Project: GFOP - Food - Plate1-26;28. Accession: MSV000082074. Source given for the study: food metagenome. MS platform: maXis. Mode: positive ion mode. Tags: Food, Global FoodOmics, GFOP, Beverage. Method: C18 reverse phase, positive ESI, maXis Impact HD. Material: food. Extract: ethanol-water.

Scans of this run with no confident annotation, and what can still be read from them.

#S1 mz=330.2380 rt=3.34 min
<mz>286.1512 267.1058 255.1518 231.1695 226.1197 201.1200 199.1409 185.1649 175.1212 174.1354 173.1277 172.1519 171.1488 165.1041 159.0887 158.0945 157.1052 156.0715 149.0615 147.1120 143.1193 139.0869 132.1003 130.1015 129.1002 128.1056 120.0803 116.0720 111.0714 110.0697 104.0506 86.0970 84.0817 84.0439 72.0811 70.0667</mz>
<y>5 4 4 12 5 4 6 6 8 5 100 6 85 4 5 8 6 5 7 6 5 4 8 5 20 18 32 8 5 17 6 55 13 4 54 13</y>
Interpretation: Likely formula C16H31N3O4 ([M+H]+, ion C16H32N3O4+). A better scan would help confirm this. Estimated probability 0.92.
Peaks: 231.1695: C11H23N2O3+ (loss of C5H9NO); 185.1649: C10H21N2O+; 173.1277: C8H17N2O2+; 171.1488: C9H19N2O+; 147.1120: C6H15N2O2+; 139.0869: C7H11N2O+; 128.1056: C7H14NO+; 86.0970: C5H12N+; 84.0439: C4H6NO+; 72.0811: C4H10N+

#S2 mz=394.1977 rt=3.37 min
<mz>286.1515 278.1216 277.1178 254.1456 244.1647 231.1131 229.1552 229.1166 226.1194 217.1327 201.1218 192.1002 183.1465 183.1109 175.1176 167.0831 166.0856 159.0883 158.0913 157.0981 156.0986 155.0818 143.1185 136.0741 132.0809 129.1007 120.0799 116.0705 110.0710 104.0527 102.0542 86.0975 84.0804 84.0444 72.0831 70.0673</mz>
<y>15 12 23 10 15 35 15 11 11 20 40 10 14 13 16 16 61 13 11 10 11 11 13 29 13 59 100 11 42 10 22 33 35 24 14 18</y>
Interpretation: Likely Glu-Val-Phe, CC(C)C(NC(=O)C(N)CCC(=O)O)C(=O)NC(Cc1ccccc1)C(=O)O or a close isomer (C19H27N3O6, [M+H]+). Class: Polypeptides. Estimated probability 0.89.
Peaks: 286.1515: C13H22N2O5+•; 277.1178: C14H17N2O4+; 244.1647: C11H22N3O3+; 231.1131: C13H15N2O2+; 229.1166: C10H17N2O4+; 226.1194: C12H18O4+•; 217.1327: C13H17N2O+; 201.1218: C9H17N2O3+; 166.0856: C9H12NO2+; 158.0913: C6H12N3O2+; 155.0818: C7H11N2O2+; 132.0809: C9H10N+; 116.0705: C5H10NO2+; 110.0710: C5H8N3+; 102.0542: C4H8NO2+; 84.0804: C5H10N+; 84.0444: C4H6NO+

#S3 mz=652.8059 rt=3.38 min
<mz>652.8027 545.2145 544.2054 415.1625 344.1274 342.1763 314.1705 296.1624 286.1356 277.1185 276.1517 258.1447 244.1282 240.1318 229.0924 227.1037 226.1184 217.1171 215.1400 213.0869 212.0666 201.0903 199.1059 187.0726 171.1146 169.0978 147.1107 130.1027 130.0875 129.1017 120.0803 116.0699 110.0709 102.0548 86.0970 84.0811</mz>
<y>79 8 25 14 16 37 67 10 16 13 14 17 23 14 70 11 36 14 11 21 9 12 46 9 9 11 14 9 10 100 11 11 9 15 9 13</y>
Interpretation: Small ions: 116.0699 C5H10NO2+, 110.0709 C5H8N3+, 102.0548 C4H8NO2+, 84.0811 C5H10N+. No confident formula. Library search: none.

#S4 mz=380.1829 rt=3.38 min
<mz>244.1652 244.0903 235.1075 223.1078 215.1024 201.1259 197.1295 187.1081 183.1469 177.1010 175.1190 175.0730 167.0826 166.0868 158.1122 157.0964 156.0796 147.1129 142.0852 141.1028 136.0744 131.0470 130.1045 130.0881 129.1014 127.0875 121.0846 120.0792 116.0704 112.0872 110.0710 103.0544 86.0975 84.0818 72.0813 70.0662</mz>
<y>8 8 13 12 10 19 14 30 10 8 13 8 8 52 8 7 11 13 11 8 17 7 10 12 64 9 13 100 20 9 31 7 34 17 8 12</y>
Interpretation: Composition C18H26N3O6+; not identified further.

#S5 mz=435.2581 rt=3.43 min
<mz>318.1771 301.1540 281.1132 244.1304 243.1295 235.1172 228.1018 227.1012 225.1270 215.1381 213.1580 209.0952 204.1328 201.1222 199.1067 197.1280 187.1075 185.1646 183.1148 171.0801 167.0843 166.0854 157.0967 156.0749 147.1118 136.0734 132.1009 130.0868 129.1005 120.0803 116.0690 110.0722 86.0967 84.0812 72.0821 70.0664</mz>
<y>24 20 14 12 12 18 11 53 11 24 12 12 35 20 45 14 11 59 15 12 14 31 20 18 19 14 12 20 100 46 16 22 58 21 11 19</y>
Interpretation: Ion formula probably C20H36N4NaO5+. This ion alone may not settle the call. Estimated probability 0.57.
Peaks: 318.1771: C15H25N3NaO3+; 301.1540: C17H21N2O3+; 281.1132: C13H17N2O5+; 244.1304: C13H19NNaO2+; 243.1295: C9H20N2NaO4+; 227.1012: C10H15N2O4+; 225.1270: C16H17O+; 215.1381: C10H19N2O3+; 213.1580: C11H21N2O2+; 209.0952: C15H13O+; 204.1328: C8H18N3O3+; 201.1222: C9H17N2O3+; 199.1067: C9H15N2O3+; 197.1280: C10H17N2O2+; 187.1075: C8H15N2O3+; 185.1646: C10H21N2O+; 171.0801: C12H11O+; 167.0843: C13H11+; 166.0854: C9H12NO2+; 157.0967: C7H13N2O2+; 147.1118: C6H15N2O2+; 136.0734: C6H11NNaO+; 132.1009: C6H14NO2+; 130.0868: C6H12NO2+; 86.0967: C5H12N+; 84.0812: C5H10N+

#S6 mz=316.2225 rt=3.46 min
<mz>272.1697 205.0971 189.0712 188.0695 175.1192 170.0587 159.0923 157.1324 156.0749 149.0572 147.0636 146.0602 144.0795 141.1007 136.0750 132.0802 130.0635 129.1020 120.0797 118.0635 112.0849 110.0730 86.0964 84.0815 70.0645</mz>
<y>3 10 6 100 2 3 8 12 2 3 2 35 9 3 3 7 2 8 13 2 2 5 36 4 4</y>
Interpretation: Ion formula probably C15H30N3O4+. Much of the strong signal is not assigned to this ion.

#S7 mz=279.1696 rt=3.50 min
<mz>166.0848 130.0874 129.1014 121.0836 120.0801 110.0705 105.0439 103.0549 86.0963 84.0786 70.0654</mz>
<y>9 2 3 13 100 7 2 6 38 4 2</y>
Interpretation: Tentatively 2-[[(2S)-2-amino-3-phenylpropanoyl]amino]hexanoic acid, CCCCC(NC(=O)C(N)Cc1ccccc1)C(=O)O or a related isomer (C15H22N2O3, [M+H]+). Class: Carboxylic acids and derivatives. A better scan would help confirm this. Estimated probability 0.52.
Peaks: 166.0848: C9H12NO2+; 86.0963: C5H12N+

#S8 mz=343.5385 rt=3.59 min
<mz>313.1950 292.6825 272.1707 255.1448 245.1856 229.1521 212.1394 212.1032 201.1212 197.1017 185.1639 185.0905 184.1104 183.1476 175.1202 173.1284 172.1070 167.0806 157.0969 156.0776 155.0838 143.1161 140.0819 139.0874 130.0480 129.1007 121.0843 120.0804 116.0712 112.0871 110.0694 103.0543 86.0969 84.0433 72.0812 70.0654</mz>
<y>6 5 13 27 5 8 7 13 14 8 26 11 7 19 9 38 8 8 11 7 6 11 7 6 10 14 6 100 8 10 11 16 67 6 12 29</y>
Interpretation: Small ions: 103.0543 C8H7+, 86.0969 C5H12N+, 84.0433 C4H6NO+, 72.0812 C4H10N+, 70.0654 C4H8N+. No confident formula. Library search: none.

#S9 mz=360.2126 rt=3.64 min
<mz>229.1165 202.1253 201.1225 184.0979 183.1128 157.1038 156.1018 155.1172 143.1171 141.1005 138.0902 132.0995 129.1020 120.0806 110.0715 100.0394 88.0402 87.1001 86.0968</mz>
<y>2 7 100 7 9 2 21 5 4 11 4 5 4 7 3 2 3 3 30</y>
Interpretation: Tentatively Asp-Leu-Ile, CCC(C)C(NC(=O)C(CC(C)C)NC(=O)C(N)CC(=O)O)C(=O)O or a related isomer (C16H29N3O6, [M+H]+). Class: Polypeptides. Estimated probability 0.51.
Structure candidates for C16H29N3O6 [M+H]+, most likely first: Asp-Ile-Ile, CCC(C)C(NC(=O)C(NC(=O)C(N)CC(=O)O)C(C)CC)C(=O)O: 0.11; Asp-Leu-Ile, CCC(C)C(NC(=O)C(CC(C)C)NC(=O)C(N)CC(=O)O)C(=O)O: 0.08; Asp-Leu-Leu, CC(C)CC(NC(=O)C(CC(C)C)NC(=O)C(N)CC(=O)O)C(=O)O: 0.07; Asp-Ile-Leu, CCC(C)C(NC(=O)C(N)CC(=O)O)C(=O)NC(CC(C)C)C(=O)O: 0.07; not listed: 0.67
Peaks: 201.1225: C9H17N2O3+; 183.1128: C9H15N2O2+; 156.1018: C8H14NO2+; 155.1172: C8H15N2O+; 86.0968: C5H12N+

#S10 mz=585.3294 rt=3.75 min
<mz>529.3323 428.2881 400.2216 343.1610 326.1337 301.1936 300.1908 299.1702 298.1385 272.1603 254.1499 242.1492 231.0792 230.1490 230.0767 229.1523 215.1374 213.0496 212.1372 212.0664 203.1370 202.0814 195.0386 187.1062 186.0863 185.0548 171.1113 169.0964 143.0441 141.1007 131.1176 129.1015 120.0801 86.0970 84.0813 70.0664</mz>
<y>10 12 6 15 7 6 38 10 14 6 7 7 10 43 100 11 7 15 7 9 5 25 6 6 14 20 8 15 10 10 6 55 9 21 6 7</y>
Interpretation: Small ions: 143.0441 C5H7N2O3+, 131.1176 C6H15N2O+. No confident formula. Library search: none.

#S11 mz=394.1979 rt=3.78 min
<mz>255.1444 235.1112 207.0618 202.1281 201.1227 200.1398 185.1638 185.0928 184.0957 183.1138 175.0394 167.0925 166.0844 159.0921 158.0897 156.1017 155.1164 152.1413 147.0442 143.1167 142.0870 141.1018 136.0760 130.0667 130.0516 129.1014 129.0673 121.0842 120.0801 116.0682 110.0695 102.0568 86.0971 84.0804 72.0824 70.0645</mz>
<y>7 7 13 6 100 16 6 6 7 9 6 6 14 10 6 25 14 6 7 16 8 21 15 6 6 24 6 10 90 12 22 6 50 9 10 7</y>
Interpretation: Tentatively Leu-Asp-Phe, CC(C)CC(N)C(=O)NC(CC(=O)O)C(=O)NC(Cc1ccccc1)C(=O)O or a related isomer (C19H27N3O6, [M+H]+). Estimated probability 0.51.
Peaks: 235.1112: C17H15O+; 201.1227: C9H17N2O3+; 185.1638: C10H21N2O+; 184.0957: C9H14NO3+; 156.1017: C8H14NO2+; 155.1164: C8H15N2O+; 147.0442: C9H7O2+; 143.1167: C7H15N2O+; 141.1018: C7H13N2O+; 136.0760: C8H10NO+; 86.0971: C5H12N+; 84.0804: C5H10N+; 70.0645: C4H8N+

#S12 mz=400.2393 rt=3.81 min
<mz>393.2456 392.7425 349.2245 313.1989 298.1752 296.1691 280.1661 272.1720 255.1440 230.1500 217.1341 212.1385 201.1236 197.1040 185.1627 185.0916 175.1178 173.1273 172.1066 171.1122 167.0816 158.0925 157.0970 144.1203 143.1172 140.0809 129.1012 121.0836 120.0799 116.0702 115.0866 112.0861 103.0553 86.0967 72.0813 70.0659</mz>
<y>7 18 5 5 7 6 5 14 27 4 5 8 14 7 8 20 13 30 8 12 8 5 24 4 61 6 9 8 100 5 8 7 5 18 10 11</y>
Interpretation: Small ions: 172.1066 C7H14N3O2+, 171.1122 C8H15N2O2+, 140.0809 C6H10N3O+, 116.0702 C5H10NO2+, 115.0866 C5H11N2O+, 112.0861 C5H10N3+, 86.0967 C5H12N+. No confident formula. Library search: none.

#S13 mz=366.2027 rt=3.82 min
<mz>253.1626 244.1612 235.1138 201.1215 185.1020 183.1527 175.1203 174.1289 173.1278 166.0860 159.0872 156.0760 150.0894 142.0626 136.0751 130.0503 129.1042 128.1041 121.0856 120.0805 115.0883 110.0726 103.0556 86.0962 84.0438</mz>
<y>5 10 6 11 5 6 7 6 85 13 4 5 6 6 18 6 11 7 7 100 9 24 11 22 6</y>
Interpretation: Likely formula C18H27N3O5 ([M+H]+, ion C18H28N3O5+). A better scan would help confirm this. Estimated probability 0.87.
Structure candidates for C18H27N3O5 [M+H]+, most likely first: Leu-Ser-Phe, CC(C)CC(N)C(=O)NC(CO)C(=O)NC(Cc1ccccc1)C(=O)O: 0.17; Ser-Leu-Phe, CC(C)CC(NC(=O)C(N)CO)C(=O)NC(Cc1ccccc1)C(=O)O: 0.05; Ile-Ser-Phe, CCC(C)C(N)C(=O)NC(CO)C(=O)NC(Cc1ccccc1)C(=O)O: 0.04; Ser-Ile-Phe, CCC(C)C(NC(=O)C(N)CO)C(=O)NC(Cc1ccccc1)C(=O)O: 0.03; not listed: 0.71
Peaks: 173.1278: C8H17N2O2+; 166.0860: C9H12NO2+; 156.0760: C6H10N3O2+; 136.0751: C8H10NO+; 130.0503: C5H8NO3+; 86.0962: C5H12N+; 84.0438: C4H6NO+

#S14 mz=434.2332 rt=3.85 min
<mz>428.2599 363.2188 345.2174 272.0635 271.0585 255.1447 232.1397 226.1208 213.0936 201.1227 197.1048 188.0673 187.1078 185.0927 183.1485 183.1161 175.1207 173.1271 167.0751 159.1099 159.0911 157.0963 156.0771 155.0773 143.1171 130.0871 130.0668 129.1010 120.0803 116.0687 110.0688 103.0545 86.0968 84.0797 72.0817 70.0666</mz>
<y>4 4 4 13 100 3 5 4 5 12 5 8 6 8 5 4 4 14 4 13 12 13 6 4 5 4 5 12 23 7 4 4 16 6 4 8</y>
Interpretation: Ion formula probably C27H32NO4+. The call may need more than this one scan. Much of the strong signal is not assigned to this ion.

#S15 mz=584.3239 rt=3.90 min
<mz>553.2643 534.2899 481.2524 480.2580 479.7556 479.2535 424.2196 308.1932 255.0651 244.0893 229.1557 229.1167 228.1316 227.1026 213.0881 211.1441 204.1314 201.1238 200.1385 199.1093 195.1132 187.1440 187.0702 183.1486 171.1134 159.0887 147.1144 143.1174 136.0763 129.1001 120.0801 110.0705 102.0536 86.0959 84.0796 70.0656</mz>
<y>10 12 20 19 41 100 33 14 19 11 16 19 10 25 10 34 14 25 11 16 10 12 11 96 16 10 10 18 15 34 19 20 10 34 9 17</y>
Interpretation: Small ions: 143.1174 C7H15N2O+, 110.0705 C5H8N3+, 86.0959 C5H12N+, 70.0656 C4H8N+. No confident formula. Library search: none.

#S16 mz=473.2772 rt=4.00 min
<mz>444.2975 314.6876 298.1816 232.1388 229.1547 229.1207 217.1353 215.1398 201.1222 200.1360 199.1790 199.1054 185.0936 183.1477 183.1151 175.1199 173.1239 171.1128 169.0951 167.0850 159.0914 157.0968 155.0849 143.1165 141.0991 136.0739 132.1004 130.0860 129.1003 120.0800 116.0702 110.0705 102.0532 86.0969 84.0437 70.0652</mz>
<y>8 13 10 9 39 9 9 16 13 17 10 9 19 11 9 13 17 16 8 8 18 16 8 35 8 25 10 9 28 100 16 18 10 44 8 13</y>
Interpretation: Ion formula probably C25H37N4O5+. A better scan would help confirm this. Estimated probability 0.72.
Structure candidates for C25H36N4O5 [M+H]+, most likely first: CCC(C)C(NC(=O)C1CCCN1C(=O)C(Cc1ccccc1)NC(=O)C1CCCN1)C(=O)O (in silico): 0.12; not listed: 0.88
Peaks: 229.1547: C11H21N2O3+; 229.1207: C15H17O2+; 201.1222: C9H17N2O3+; 199.1790: C11H23N2O+; 185.0936: C11H11N3+•; 183.1477: C10H19N2O+; 171.1128: C8H15N2O2+; 167.0850: C13H11+; 159.0914: C10H11N2+; 157.0968: C7H13N2O2+; 155.0849: C12H11+; 143.1165: C7H15N2O+; 136.0739: C6H8N4+•; 130.0860: C6H12NO2+; 116.0702: C5H10NO2+; 110.0705: C5H8N3+; 86.0969: C5H12N+; 84.0437: C4H6NO+; 70.0652: C4H8N+
